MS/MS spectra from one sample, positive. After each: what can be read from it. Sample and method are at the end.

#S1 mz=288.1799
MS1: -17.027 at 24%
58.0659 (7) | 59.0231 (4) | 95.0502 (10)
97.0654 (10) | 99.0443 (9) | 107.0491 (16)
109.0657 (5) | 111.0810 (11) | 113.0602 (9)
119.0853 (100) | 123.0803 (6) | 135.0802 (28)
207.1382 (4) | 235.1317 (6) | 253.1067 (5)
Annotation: C14H26NO5+; most likely C14H22O5 as [M+NH4]+. No structure assigned. Observed at 9.5 min. Collision energy 30.
Peaks: 95.0502: C6H7O+; 97.0654: C6H9O+; 99.0443: C5H7O2+; 107.0491: C7H7O+; 109.0657: C7H9O+; 111.0810: C7H11O+; 113.0602: C6H9O2+; 119.0853: C9H11+; 123.0803: C8H11O+; 135.0802: C9H11O+; 207.1382: C13H19O2+ loss of CH7NO3

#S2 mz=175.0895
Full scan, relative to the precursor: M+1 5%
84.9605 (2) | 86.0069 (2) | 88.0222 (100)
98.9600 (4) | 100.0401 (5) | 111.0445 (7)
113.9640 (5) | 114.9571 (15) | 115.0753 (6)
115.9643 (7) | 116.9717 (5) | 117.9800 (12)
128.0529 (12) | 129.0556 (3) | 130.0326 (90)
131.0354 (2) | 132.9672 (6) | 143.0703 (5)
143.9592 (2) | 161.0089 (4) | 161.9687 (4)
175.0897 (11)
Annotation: C7H15N2OS+; most likely C7H14N2OS as [M+H]+. No structure assigned. Observed at 9.5 min. Collision energy 30.
Peaks: 88.0222: C3H6NS+ loss of C4H9NO; 128.0529: C6H10NS+ loss of CH5NO; 130.0326: C5H8NOS+ loss of C2H7N; 175.0897: C7H15N2OS+ (precursor)
Structure candidates for C7H14N2OS [M+H]+, most likely first: N,N-dimethylmorpholine-4-carbothioamide, CN(C)C(=S)N1CCOCC1: 36%; none of these: 64%

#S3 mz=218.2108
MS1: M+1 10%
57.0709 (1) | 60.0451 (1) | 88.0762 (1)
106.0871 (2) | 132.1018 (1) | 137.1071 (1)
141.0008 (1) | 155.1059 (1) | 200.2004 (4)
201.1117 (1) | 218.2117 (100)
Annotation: Composition C12H28NO2+; not identified further. A better scan would help confirm this. Observed at 9.5 min. Collision energy 30.

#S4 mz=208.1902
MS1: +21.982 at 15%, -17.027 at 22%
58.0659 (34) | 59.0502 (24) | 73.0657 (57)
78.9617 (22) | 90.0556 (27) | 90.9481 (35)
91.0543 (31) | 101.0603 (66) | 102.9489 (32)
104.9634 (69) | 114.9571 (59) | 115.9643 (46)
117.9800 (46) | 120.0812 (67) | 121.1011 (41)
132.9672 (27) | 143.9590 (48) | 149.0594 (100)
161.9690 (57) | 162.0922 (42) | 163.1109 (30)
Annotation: Tentative composition C10H26NO3+. The call may need more than this one scan. Much of the strong signal is not assigned to this ion. Observed at 9.5 min. Collision energy 30.

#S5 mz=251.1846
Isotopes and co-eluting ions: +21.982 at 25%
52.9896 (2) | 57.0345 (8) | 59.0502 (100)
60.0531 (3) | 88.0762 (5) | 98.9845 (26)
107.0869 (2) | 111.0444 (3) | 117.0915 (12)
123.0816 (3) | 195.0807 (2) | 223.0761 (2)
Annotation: C12H27O5+; most likely C12H26O5 as [M+H]+. No structure assigned. Class: Organooxygen compounds. A better scan would help confirm this. Observed at 9.5 min. Collision energy 30.
Peaks: 57.0345: C3H5O+; 59.0502: C3H7O+; 117.0915: C6H13O2+
Structure candidates for C12H26O5 [M+H]+, most likely first: Tetrapropylene glycol, CC(O)COC(C)COC(C)COC(C)CO: 37%; 3-[3-[3-(3-hydroxypropoxy)propoxy]propoxy]propan-1-ol, OCCCOCCCOCCCOCCCO: 8%; CC(O)COCC(C)OC(C)COCC(C)O: 5%; CC(O)COC(C)COCC(C)OCC(C)O: 5%; 1-[2-[2-(2-hydroxypropoxy)propoxy]propoxy]propan-2-ol, CC(O)COCC(C)OCC(C)OCC(C)O: 4%; none of these: 41%

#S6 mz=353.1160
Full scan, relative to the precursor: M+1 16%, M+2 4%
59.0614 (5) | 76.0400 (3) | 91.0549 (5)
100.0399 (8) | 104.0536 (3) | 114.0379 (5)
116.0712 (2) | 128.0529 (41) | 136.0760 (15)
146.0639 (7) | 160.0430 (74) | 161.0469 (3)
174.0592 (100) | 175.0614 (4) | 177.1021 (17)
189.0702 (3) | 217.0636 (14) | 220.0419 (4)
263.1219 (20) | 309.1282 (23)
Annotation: [M+H]+ of C16H20N2O5S; best candidate, uncertain: Benzylpenicilloic acid, CC1(C)SC(C(NC(=O)Cc2ccccc2)C(=O)O)NC1C(=O)O. Class: Carboxylic acids and derivatives. Observed at 9.6 min. Collision energy 30.
Peaks: 59.0614: C2H7N2+; 91.0549: C7H7+; 100.0399: C4H6NO2+; 114.0379: C5H8NS+; 128.0529: C6H10NS+; 136.0760: C8H10NO+; 146.0639: C6H12NOS+; 160.0430: C6H10NO2S+; 174.0592: C7H12NO2S+; 177.1021: C10H13N2O+; 263.1219: C14H19N2OS+ loss of C2H2O4; 309.1282: C15H21N2O3S+ loss of CO2
Structure candidates for C16H20N2O5S [M+H]+, most likely first: Benzylpenicilloic acid, CC1(C)SC(C(NC(=O)Cc2ccccc2)C(=O)O)NC1C(=O)O: 69%; CC1(C)C(C(=O)O)N2C(=O)C(NC(=O)Cc3ccccc3)C2[SH]1O: 7%; none of these: 24%

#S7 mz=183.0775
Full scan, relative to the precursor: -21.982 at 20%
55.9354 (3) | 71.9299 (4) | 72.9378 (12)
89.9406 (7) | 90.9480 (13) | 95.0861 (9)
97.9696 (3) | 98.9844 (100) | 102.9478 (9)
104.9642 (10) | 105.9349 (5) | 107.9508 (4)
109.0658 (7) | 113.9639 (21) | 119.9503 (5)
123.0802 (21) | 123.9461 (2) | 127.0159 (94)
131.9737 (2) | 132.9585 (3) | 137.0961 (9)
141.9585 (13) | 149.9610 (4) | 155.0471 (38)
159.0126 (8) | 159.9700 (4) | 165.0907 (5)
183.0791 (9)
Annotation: Likely Triethyl phosphate, CCOP(=O)(OCC)OCC or a close isomer (C6H15O4P, [M+H]+). Observed at 9.6 min. Collision energy 30.
Peaks: 98.9844: H4O4P+ loss of C6H12; 127.0159: C2H8O4P+ loss of C4H8; 155.0471: C4H12O4P+ loss of C2H4; 183.0791: C6H16O4P+ (precursor)
Structure candidates for C6H15O4P [M+H]+, most likely first: Triethyl phosphate, CCOP(=O)(OCC)OCC: 50%; none of these: 50%

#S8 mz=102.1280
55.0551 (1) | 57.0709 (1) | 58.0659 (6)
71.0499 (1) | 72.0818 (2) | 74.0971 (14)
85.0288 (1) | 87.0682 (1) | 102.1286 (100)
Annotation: Likely Triethylamine, CCN(CC)CC (C6H15N, [M+H]+). Class: Organonitrogen compounds. Observed at 9.6 min. Collision energy 30.
Peaks: 57.0709: C4H9+ loss of C2H7N; 58.0659: C3H8N+ loss of C3H8; 72.0818: C4H10N+ loss of C2H6; 74.0971: C4H12N+ loss of C2H4; 102.1286: C6H16N+ (precursor)
Structure candidates for C6H15N [M+H]+, most likely first: Triethylamine, CCN(CC)CC: 77%; none of these: 23%

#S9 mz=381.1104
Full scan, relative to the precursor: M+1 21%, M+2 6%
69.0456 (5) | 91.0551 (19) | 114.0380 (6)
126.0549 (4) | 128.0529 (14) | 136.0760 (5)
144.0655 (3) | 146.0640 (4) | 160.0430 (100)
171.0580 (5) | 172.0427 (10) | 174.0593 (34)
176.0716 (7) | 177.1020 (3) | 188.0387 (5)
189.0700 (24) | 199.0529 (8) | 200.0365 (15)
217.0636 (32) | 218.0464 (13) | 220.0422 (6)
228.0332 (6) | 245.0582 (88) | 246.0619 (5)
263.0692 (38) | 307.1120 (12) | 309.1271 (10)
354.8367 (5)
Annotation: C17H21N2O6S+; most likely C17H20N2O6S as [M+H]+. No structure assigned. Class: Carboxylic acids and derivatives. Observed at 9.6 min. Collision energy 30.
Peaks: 69.0456: C3H5N2+; 91.0551: C7H7+; 114.0380: C5H8NS+; 128.0529: C6H10NS+; 136.0760: C8H10NO+; 160.0430: C6H10NO2S+; 172.0427: C7H10NO2S+; 174.0593: C7H12NO2S+; 176.0716: C10H10NO2+; 188.0387: C7H10NO3S+; 218.0464: C11H8NO4+; 228.0332: C9H10NO4S+; 307.1120: C15H19N2O3S+ loss of C2H2O3; 309.1271: C15H21N2O3S+ loss of C2O3
Structure candidates for C17H20N2O6S [M+H]+, most likely first: CC1(C)SC(C(NC(=O)Cc2ccccc2)C(=O)O)N(C=O)C1C(=O)O: 43%; none of these: 57%

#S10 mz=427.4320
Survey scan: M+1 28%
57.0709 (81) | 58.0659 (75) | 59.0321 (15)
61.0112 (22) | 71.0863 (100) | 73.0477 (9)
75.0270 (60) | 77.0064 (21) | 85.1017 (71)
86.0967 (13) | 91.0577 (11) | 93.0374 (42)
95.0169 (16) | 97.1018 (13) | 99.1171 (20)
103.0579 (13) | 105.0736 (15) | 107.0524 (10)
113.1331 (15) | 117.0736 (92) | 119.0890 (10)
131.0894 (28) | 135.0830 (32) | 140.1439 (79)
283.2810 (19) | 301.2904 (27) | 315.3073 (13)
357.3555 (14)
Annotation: Small ions: 140.1439 C9H18N+, 113.1331 C8H17+, 99.1171 C7H15+, 97.1018 C7H13+, 86.0967 C5H12N+, 85.1017 C6H13+, 71.0863 C5H11+, 58.0659 C3H8N+. No formula scored well. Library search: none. Observed at 9.6 min. Collision energy 30.

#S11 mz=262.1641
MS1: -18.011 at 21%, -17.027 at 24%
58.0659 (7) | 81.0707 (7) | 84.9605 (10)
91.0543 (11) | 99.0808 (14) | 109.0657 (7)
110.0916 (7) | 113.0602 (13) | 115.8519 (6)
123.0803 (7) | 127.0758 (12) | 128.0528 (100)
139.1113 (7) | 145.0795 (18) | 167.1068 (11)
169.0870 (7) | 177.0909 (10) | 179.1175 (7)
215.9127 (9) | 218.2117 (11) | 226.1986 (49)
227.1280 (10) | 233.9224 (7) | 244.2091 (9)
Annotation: Composition C12H24NO5+; not identified further. A better scan would help confirm this. Observed at 9.6 min. Collision energy 30.

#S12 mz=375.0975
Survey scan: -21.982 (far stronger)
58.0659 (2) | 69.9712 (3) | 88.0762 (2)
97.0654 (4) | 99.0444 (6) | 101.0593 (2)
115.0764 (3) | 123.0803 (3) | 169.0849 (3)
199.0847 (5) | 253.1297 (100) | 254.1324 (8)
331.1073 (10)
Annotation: Tentative composition C16H20N2NaO5S+. Observed at 9.6 min. Collision energy 30.

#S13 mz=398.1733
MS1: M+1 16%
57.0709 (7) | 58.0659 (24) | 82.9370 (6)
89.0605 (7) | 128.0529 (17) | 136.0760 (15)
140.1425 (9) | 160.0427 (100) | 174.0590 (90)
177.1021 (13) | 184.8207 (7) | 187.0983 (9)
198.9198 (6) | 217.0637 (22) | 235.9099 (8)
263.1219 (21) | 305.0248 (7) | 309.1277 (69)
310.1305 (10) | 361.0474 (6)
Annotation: Small ions: 136.0760 C8H10NO+, 89.0605 C4H9O2+, 58.0659 C3H8N+. Candidate ion formulas, none certain: C18H28N3O5S+ (63% of fragment height). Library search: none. Observed at 9.6 min. Collision energy 30.

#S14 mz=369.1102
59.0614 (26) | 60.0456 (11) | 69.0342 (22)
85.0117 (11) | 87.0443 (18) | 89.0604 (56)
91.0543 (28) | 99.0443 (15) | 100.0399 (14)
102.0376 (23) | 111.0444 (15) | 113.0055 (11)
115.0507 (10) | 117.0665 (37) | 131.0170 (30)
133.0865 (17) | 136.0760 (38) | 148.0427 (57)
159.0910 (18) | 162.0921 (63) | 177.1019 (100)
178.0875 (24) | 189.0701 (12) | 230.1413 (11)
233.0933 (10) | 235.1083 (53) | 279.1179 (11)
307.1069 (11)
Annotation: Small ions: 136.0760 C8H10NO+, 133.0865 C6H13O3+, 117.0665 C4H9N2O2+, 115.0507 C4H7N2O2+, 111.0444 C6H7O2+, 100.0399 C4H6NO2+, 99.0443 C5H7O2+, 91.0543 C7H7+, 89.0604 C4H9O2+, 87.0443 C4H7O2+, 69.0342 C4H5O+. Possible markers: 136.0760 (tyrosine immonium), 133.0865 (polyethylene glycol unit), 91.0543 (benzyl or tropylium). No formula scored well. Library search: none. Observed at 9.6 min. Collision energy 30.

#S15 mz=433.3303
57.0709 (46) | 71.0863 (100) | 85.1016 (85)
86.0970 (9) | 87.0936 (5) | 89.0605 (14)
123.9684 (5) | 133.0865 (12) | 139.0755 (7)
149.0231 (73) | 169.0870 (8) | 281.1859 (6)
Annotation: C27H45O4+; most likely C27H44O4 as [M+H]+. No structure assigned. Observed at 9.6 min. Collision energy 30.
Peaks: 57.0709: C4H9+; 71.0863: C5H11+; 85.1016: C6H13+; 139.0755: C8H11O2+; 149.0231: C8H5O3+; 169.0870: C9H13O3+
Structure candidates for C27H44O4 [M+H]+, most likely first: CC(C)CCCCCCCOC(=O)c1ccccc1C(=O)OCCCCCCC(C)C: 14%; 2-O-decyl 1-O-nonyl benzene-1,2-dicarboxylate, CCCCCCCCCCOC(=O)c1ccccc1C(=O)OCCCCCCCCC: 9%; none of these: 77%

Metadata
Source: Homo sapiens
MS platform: Agilent 6545 QTOF
Material: breast cancer cells
Strain: MDA-MB-231
Extract: 80% methanol
Genotype: KDM2B knockdown (shKDM2B)
This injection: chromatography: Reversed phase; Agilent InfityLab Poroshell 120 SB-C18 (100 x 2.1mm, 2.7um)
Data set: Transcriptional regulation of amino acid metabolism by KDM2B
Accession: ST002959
